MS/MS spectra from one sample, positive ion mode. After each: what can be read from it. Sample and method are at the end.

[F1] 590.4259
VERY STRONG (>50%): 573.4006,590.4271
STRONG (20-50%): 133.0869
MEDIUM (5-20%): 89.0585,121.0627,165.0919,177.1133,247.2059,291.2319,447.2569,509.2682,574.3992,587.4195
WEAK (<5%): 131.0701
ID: Ion formula probably C31H60NO9+. A better scan would help confirm this. It comes off at 6.3 min.

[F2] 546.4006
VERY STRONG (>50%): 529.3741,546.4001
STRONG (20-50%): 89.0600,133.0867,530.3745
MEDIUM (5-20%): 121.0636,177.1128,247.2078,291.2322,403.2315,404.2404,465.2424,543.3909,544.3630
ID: Tentatively CCCCCCCCCc1ccc(OCCOCCOCCOCCOCCOCCOCCO)cc1 or a related isomer (C29H52O8, [M+NH4]+). A better scan would help confirm this. It comes off at 6.3 min.
Chance of each structure for C29H52O8 [M+NH4]+: CCCCCCC(C)(C)c1ccc(OCCOCCOCCOCCOCCOCCOCCO)cc1 0.17 | CCCCCCCCCc1ccc(OCCOCCOCCOCCOCCOCCOCCO)cc1 0.10 | something else 0.73
Fragment ions: 291.2322 = C19H31O2+ | 403.2315 = C20H35O8+ (C9H21N lost) | 529.3741 = C29H53O8+ (NH3 lost) | 546.4001 = C29H56NO8+ precursor

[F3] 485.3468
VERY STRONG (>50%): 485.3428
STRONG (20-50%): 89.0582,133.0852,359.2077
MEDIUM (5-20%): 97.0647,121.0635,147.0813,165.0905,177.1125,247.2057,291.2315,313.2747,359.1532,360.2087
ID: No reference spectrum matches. No formula scored well. By mass alone: 97.0647 C6H9O+. It comes off at 6.3 min.

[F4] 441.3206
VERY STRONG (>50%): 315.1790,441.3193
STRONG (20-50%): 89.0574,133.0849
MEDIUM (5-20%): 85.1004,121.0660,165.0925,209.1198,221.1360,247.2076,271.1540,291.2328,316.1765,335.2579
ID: Ion formula probably C25H45O6+. A better scan would help confirm this. It comes off at 6.3 min.
Chance of each structure for C25H44O6 [M+H]+: CCCCCCCCCc1ccc(OCCOCCOCCOCCOCCO)cc1 0.25 | CCCCCCCCCOCCOCCOCCOCCOCCOc1ccccc1 0.05 | CCCCCCCCCc1ccccc1OCCOCCOCCOCCOCCO 0.04 | something else 0.66
Fragment ions: 85.1004 = C6H13+ | 271.1540 = C14H23O5+ (C11H22O lost) | 291.2328 = C19H31O2+ (C6H14O4 lost) | 315.1790 = C16H27O6+ (C9H18 lost) | 335.2579 = C21H35O3+ (C4H10O3 lost) | 441.3193 = C25H45O6+ precursor

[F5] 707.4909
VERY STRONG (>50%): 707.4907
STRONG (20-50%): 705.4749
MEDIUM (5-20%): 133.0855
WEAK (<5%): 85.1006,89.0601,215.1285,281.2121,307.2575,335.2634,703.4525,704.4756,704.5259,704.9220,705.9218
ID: Ion formula probably C46H69NaO2P+. A better scan would help confirm this. It comes off at 6.3 min.

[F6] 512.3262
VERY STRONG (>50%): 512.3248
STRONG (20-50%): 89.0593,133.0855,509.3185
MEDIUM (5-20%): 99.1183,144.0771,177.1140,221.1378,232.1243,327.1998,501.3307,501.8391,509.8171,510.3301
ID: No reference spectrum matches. No formula scored well. By mass alone: 89.0593 C4H9O2+. Often a marker: 89.0593 (polyethylene glycol unit); isomers are possible. It comes off at 6.3 min.

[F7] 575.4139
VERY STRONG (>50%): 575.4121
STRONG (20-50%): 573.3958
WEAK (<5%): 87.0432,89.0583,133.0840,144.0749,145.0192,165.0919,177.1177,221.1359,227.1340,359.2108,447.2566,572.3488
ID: Ion formula probably C29H60NaO9+. This ion alone may not settle the call. It comes off at 6.3 min.

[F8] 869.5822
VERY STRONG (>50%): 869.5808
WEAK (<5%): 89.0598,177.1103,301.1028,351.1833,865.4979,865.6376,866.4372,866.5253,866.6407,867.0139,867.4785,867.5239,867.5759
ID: Ion formula probably C42H86NaO16+. This ion alone may not settle the call. It comes off at 6.3 min.
